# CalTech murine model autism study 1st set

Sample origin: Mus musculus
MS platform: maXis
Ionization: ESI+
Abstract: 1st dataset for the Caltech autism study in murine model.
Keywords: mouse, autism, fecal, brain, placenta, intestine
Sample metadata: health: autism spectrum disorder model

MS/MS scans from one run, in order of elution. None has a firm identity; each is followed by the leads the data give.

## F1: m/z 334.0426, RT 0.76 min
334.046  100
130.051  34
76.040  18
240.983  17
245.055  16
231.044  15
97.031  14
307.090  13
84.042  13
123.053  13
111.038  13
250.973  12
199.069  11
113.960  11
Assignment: Not annotated.

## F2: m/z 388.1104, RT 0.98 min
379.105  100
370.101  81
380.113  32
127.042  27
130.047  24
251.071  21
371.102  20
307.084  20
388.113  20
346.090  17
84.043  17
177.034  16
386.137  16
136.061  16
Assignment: Mass differences fit H2O to 370.101.

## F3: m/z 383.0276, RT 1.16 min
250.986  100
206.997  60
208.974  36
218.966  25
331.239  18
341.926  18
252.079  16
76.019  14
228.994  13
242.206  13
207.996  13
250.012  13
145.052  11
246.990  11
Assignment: Mass differences fit C5H8O4 to 250.986, C6H8O6 to 206.997.

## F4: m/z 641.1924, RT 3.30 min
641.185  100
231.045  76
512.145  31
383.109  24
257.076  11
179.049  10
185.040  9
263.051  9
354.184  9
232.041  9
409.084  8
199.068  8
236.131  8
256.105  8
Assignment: Unassigned.

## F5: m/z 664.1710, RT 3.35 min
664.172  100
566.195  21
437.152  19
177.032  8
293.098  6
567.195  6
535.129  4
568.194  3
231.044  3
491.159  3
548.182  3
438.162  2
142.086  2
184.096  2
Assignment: Mass differences fit H3PO4 to 566.195, C5H7NO3 to 535.129.

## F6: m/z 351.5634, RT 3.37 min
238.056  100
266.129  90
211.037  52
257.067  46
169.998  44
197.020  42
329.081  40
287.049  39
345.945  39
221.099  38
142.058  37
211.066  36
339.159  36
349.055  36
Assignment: No annotation.

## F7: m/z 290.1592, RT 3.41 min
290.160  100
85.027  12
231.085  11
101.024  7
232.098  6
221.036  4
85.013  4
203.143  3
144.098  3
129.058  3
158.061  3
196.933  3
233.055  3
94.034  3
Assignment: C13H24NO6+; most likely C13H23NO6 as [M+H]+. No structure assigned.

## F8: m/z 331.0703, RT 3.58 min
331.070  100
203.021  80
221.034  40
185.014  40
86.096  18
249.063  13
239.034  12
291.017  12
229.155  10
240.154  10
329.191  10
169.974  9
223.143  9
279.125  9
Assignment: Mass differences fit C6H10O4 to 185.014.

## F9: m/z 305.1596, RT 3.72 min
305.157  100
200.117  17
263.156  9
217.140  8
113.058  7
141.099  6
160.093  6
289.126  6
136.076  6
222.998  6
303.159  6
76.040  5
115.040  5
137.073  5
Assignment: No confident match or formula.

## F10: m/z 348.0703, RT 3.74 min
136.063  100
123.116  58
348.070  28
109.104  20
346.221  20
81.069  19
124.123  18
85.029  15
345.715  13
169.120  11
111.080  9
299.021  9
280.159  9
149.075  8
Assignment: Best ion formula, uncertain: C10H15N5O7P+.
Peaks:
- 81.069 = C6H9+
- 85.029 = C4H5O2+
- 348.070 = C10H15N5O7P+ precursor

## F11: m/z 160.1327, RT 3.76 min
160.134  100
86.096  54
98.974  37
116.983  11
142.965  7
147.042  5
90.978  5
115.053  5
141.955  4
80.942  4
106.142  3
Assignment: Best ion formula, uncertain: C8H18NO2+. This scan alone may not settle the call.

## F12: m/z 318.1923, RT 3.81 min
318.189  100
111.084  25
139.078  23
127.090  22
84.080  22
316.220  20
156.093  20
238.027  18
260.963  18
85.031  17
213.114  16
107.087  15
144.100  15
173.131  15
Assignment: Best ion formula, uncertain: C15H28NO6+. This spectrum alone may not be enough to confirm it. Some main peaks are unassigned, so the spectrum may be mixed.

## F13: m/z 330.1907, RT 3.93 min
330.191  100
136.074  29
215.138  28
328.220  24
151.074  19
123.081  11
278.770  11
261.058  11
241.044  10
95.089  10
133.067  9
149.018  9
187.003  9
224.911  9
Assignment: Unassigned.

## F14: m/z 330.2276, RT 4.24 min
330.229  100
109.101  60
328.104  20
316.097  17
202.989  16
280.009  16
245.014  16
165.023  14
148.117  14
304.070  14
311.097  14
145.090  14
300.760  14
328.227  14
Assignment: Not annotated.

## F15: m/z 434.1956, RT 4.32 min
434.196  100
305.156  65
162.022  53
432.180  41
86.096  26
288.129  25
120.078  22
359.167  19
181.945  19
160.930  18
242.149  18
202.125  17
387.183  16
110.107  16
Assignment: Unknown.

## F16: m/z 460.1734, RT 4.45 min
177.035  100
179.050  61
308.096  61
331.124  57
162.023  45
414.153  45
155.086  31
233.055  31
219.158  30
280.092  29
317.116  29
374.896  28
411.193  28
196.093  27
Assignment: Not annotated.

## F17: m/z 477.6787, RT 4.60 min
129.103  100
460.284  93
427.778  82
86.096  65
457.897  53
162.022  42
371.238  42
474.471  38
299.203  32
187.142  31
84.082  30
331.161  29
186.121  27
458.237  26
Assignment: No confident match or formula.

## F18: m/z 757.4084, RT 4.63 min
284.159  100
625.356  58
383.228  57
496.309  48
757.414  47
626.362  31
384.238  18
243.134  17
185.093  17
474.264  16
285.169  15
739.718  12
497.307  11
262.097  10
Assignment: Unassigned.

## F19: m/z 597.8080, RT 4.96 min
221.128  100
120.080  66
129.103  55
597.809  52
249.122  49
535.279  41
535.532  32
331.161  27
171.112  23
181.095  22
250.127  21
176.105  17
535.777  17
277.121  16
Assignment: Not annotated.

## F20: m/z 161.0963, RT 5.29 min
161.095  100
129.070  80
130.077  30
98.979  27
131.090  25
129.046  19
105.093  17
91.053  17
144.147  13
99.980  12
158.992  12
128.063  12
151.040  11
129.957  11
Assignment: C11H13O+; most likely C11H12O as [M+H]+. No structure assigned.

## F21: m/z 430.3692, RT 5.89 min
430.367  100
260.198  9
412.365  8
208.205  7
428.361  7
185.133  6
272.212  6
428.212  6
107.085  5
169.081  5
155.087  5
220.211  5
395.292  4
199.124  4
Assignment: No annotation.

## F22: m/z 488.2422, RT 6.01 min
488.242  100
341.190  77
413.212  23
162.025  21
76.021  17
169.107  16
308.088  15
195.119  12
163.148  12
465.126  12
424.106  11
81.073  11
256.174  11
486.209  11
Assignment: No annotation.

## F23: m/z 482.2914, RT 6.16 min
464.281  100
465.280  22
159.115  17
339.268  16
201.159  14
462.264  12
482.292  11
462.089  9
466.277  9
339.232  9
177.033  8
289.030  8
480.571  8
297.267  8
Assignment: Mass differences fit H2O to 464.281.

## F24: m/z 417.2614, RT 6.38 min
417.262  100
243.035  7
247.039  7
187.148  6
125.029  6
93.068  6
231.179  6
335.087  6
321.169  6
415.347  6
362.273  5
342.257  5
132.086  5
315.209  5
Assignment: Best ion formula, uncertain: C23H38NaO5+. This ion alone may not settle the call.

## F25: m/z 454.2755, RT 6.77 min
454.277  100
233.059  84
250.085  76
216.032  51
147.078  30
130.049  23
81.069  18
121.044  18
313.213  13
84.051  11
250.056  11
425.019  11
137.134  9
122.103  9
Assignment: Unassigned.

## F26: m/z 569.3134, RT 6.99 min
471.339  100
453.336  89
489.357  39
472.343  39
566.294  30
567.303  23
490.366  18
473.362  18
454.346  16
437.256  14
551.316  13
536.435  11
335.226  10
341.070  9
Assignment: Ion formula C28H50NaO8S+; adduct and structure open. This scan alone may not settle the call.

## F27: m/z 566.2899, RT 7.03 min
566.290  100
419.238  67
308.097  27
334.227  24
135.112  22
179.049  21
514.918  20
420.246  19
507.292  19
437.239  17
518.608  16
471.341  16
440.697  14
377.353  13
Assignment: No confident match or formula.

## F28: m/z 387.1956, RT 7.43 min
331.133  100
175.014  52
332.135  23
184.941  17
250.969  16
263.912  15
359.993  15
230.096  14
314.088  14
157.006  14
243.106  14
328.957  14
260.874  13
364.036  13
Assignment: Mass differences fit C4H8 to 331.133.

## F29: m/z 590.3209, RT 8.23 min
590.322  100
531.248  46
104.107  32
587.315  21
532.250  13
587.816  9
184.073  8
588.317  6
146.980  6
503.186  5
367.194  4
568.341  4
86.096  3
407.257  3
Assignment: Likely the lipid LPC 22:6 (C30H50NO7P, [M+Na]+).
Peaks:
- 86.096 = C5H12N+
- 104.107 = C5H14NO+
- 146.980 = C2H5NaO4P+
- 531.248 = C27H41NaO7P+
- 590.322 = C30H50NNaO7P+ precursor
